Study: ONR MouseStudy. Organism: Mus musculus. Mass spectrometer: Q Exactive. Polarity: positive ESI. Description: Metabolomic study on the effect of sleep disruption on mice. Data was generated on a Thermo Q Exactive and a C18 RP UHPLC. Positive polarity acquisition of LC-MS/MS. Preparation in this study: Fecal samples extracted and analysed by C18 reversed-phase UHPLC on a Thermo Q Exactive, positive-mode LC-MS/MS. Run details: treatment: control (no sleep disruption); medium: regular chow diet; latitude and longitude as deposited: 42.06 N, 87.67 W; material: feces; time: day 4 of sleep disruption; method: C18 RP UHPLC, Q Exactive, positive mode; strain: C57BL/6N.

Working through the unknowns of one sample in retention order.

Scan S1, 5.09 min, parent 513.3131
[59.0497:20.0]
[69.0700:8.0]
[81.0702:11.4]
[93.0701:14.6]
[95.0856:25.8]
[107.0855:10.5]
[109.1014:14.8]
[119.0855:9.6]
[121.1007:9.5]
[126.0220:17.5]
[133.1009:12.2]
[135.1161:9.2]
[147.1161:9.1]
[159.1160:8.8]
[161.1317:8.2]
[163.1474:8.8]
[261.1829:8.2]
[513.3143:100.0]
By mass alone: 133.1009 C10H13+, 119.0855 C9H11+, 109.1014 C8H13+, 107.0855 C8H11+, 95.0856 C7H11+, 93.0701 C7H9+, 81.0702 C6H9+, 69.0700 C5H9+, 59.0497 C3H7O+. Formula: undetermined. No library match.

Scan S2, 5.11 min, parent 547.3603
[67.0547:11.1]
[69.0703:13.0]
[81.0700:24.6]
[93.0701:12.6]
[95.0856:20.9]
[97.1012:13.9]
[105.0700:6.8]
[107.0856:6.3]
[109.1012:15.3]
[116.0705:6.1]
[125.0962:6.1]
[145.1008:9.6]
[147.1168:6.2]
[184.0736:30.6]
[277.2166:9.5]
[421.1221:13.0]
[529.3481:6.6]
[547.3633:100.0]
Neutral losses: H2O to 529.3481. By mass alone: 147.1168 C11H15+, 116.0705 C5H10NO2+, 109.1012 C8H13+, 107.0856 C8H11+, 105.0700 C8H9+, 97.1012 C7H13+, 95.0856 C7H11+, 93.0701 C7H9+, 81.0700 C6H9+, 69.0703 C5H9+, 67.0547 C5H7+. Formula: undetermined. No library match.

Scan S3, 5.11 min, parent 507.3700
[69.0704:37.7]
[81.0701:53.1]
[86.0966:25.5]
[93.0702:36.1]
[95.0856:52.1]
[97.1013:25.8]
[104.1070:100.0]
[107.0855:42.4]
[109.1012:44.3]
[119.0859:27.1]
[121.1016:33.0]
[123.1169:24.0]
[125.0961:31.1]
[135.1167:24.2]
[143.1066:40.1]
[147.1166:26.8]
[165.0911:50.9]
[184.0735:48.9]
By mass alone: 147.1166 C11H15+, 135.1167 C10H15+, 123.1169 C9H15+, 119.0859 C9H11+, 109.1012 C8H13+, 107.0855 C8H11+, 104.1070 C5H14NO+, 97.1013 C7H13+, 95.0856 C7H11+, 93.0702 C7H9+, 86.0966 C5H12N+, 81.0701 C6H9+, 69.0704 C5H9+. Possible markers: 104.1070 (choline). Formula: undetermined. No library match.

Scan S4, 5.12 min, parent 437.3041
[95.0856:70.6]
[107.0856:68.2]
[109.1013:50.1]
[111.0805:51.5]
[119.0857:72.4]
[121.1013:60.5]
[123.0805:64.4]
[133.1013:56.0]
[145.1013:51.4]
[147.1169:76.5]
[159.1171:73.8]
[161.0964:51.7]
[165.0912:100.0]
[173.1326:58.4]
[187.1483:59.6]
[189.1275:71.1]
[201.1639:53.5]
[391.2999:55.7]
Ion formula C29H41O3+; adduct and structure open. This scan alone may not settle the call.
Assigned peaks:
391.2999 C28H39O+ (loss of CH2O2)
201.1639 C15H21+
189.1275 C13H17O+
187.1483 C14H19+
173.1326 C13H17+
165.0912 C10H13O2+
161.0964 C11H13O+
159.1171 C12H15+
147.1169 C11H15+
145.1013 C11H13+
133.1013 C10H13+
123.0805 C8H11O+
119.0857 C9H11+
111.0805 C7H11O+
109.1013 C8H13+
107.0856 C8H11+
95.0856 C7H11+

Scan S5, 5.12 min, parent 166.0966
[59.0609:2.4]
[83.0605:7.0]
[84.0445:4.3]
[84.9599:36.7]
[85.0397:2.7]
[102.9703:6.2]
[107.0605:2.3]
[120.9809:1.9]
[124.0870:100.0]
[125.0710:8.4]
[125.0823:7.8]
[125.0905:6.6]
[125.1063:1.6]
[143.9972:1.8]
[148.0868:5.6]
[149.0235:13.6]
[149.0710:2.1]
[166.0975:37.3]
Likely formula C8H11N3O ([M+H]+, ion C8H12N3O+).
Assigned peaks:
166.0975 C8H12N3O+ precursor
148.0868 C8H10N3+ (loss of H2O)
125.0710 C6H9N2O+ (loss of C2H3N)
124.0870 C6H10N3+ (loss of C2H2O)
84.0445 C4H6NO+ (loss of C4H6N2)
83.0605 C4H7N2+ (loss of C4H5NO)
Candidates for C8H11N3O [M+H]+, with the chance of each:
N-(2,4-diaminophenyl)acetamide, CC(=O)Nc1ccc(N)cc1N: 0.08
CC(=O)Nc1cnc(C)nc1C (in silico): 0.05
N-(2,5-dimethylpyrimidin-4-yl)acetamide, CC(=O)Nc1nc(C)ncc1C (in silico): 0.03
other: 0.84

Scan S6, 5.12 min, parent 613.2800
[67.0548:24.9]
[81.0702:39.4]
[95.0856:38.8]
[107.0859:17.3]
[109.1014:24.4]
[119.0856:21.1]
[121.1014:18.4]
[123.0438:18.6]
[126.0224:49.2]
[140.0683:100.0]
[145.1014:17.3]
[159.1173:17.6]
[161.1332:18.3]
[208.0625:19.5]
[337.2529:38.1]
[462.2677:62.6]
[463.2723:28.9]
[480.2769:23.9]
Ion formula C26H49N2O10S2+; adduct and structure open. This scan alone may not settle the call.
Assigned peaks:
208.0625 C7H14NO4S+
161.1332 C12H17+
159.1173 C12H15+
145.1014 C11H13+
126.0224 C2H8NO3S+
123.0438 C7H7O2+
119.0856 C9H11+
109.1014 C8H13+
107.0859 C8H11+
95.0856 C7H11+
81.0702 C6H9+
67.0548 C5H7+

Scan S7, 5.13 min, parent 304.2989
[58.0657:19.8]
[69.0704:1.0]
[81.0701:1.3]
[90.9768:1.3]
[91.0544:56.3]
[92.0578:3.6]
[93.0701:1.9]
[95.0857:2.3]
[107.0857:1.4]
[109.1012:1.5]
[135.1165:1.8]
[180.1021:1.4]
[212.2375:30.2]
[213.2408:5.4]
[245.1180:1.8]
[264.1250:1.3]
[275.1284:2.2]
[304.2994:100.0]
[M]+ of C21H38N; probably Benzododecinium, CCCCCCCCCCCC[N+](C)(C)Cc1ccccc1 or a near isomer.
Assigned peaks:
304.2994 C21H38N+ precursor
212.2375 C14H30N+ (loss of C7H8)
95.0857 C7H11+
91.0544 C7H7+
58.0657 C3H8N+
Candidates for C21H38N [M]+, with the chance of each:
Benzododecinium, CCCCCCCCCCCC[N+](C)(C)Cc1ccccc1: 0.80
other: 0.20

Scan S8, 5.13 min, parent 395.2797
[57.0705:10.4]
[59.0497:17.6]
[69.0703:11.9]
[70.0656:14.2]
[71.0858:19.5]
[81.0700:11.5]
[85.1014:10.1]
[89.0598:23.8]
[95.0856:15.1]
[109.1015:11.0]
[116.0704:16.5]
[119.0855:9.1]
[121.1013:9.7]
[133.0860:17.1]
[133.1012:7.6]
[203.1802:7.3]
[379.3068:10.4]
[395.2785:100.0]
By mass alone: 133.1012 C10H13+, 119.0855 C9H11+, 116.0704 C5H10NO2+, 109.1015 C8H13+, 95.0856 C7H11+, 89.0598 C4H9O2+, 85.1014 C6H13+, 81.0700 C6H9+, 71.0858 C5H11+, 70.0656 C4H8N+, 69.0703 C5H9+, 59.0497 C3H7O+, 57.0705 C4H9+. Possible markers: 89.0598 (polyethylene glycol unit), 70.0656 (proline immonium). Formula: undetermined. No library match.

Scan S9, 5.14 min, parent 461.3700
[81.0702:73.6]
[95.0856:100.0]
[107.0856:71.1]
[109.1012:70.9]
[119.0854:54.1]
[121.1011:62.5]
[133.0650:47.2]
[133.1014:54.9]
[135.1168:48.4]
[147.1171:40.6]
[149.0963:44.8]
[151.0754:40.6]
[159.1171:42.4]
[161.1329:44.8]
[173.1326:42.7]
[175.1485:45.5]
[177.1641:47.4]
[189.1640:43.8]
Tentative formulas, best first: C28H49N2O3+, score 0.71. The first would be C28H48N2O3 as [M+H]+. Under C28H49N2O3+: fragments: 189.1640 C14H21+, 177.1641 C13H21+, 175.1485 C13H19+, 173.1326 C13H17+, 161.1329 C12H17+, 159.1171 C12H15+, 151.0754 C9H11O2+, 149.0963 C10H13O+, 147.1171 C11H15+, 135.1168 C10H15+, 133.1014 C10H13+, 133.0650 C9H9O+, 119.0854 C9H11+, 109.1012 C8H13+, 107.0856 C8H11+, 95.0856 C7H11+, 81.0702 C6H9+. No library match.

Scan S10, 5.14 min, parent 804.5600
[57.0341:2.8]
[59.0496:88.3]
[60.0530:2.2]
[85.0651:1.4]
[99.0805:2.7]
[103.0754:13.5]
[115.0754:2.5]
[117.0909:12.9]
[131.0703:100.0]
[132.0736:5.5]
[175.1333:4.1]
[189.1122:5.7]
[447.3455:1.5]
Best ion formula, uncertain: C39H82NO15+.
Assigned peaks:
189.1122 C9H17O4+
175.1333 C9H19O3+
131.0703 C6H11O3+
117.0909 C6H13O2+
103.0754 C5H11O2+
59.0496 C3H7O+
Candidates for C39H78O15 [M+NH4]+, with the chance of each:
CC(O)COC(C)COC(C)COC(C)COC(C)COC(C)COC(C)COC(C)COC(C)COC(C)COC(C)COC(C)COC(C)C(=O)O (in silico): 0.11
CC(O)COC(C)COC(C)COC(C)COC(C)COC(C)COC(C)COC(C)COC(C)COC(C)COC(C)COC(C)COCCC(=O)O: 0.06
other: 0.83

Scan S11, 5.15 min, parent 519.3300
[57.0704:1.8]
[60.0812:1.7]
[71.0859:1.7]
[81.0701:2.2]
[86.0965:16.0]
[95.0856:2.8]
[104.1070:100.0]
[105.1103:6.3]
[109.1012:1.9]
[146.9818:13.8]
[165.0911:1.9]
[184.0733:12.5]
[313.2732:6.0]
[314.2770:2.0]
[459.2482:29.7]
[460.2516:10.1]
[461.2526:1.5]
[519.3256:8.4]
By mass alone: 104.1070 C5H14NO+, 86.0965 C5H12N+. Possible markers: 104.1070 (choline). Formula: undetermined. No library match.

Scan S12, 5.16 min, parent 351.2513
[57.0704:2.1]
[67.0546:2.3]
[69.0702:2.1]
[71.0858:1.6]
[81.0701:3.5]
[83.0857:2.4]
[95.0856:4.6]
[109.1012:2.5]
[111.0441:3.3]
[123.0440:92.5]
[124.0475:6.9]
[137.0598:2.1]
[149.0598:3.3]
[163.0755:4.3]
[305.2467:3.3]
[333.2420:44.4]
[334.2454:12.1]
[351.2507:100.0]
Best ion formula, uncertain: C21H35O4+. This scan alone may not settle the call.
Assigned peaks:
351.2507 C21H35O4+ precursor
333.2420 C21H33O3+ (loss of H2O)
163.0755 C10H11O2+
123.0440 C7H7O2+
95.0856 C7H11+

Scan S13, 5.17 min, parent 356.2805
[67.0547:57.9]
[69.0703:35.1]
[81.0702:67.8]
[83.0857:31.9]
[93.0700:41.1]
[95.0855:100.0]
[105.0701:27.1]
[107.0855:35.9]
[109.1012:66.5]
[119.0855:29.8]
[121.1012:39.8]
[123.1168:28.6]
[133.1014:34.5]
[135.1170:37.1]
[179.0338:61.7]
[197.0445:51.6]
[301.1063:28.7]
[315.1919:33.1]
Likely formula C20H34O4 ([M+NH4]+, ion C20H38NO4+).
Assigned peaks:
135.1170 C10H15+
133.1014 C10H13+
123.1168 C9H15+
119.0855 C9H11+
109.1012 C8H13+
107.0855 C8H11+
105.0701 C8H9+
95.0855 C7H11+
93.0700 C7H9+
83.0857 C6H11+
81.0702 C6H9+
69.0703 C5H9+
67.0547 C5H7+

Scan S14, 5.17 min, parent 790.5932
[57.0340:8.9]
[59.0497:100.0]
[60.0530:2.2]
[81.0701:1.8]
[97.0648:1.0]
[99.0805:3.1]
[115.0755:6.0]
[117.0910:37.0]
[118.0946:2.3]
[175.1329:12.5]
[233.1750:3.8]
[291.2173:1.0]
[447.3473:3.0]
[M+NH4]+ of C39H80O14, probably CC(O)COC(C)COC(C)COC(C)COC(C)COC(C)COC(C)COC(C)COC(C)COC(C)COC(C)COC(C)COC(C)CO.
Assigned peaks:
175.1329 C9H19O3+
117.0910 C6H13O2+
115.0755 C6H11O2+
59.0497 C3H7O+
57.0340 C3H5O+
Candidates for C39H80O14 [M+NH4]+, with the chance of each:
CC(O)COC(C)COC(C)COC(C)COC(C)COC(C)COC(C)COC(C)COC(C)COC(C)COC(C)COC(C)COC(C)CO: 0.77
other: 0.23

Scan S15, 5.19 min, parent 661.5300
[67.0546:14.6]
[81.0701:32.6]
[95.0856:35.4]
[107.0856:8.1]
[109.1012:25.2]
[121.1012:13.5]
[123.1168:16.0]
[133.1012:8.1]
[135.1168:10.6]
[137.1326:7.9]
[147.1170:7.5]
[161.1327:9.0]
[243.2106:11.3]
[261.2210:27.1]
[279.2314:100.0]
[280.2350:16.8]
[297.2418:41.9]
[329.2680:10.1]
By mass alone: 161.1327 C12H17+, 147.1170 C11H15+, 137.1326 C10H17+, 135.1168 C10H15+, 133.1012 C10H13+, 123.1168 C9H15+, 109.1012 C8H13+, 107.0856 C8H11+, 95.0856 C7H11+, 81.0701 C6H9+, 67.0546 C5H7+. Tentative formulas, best first: C43H69N2O3+, score 0.10; C36H74N2O6P+, score 0.08. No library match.
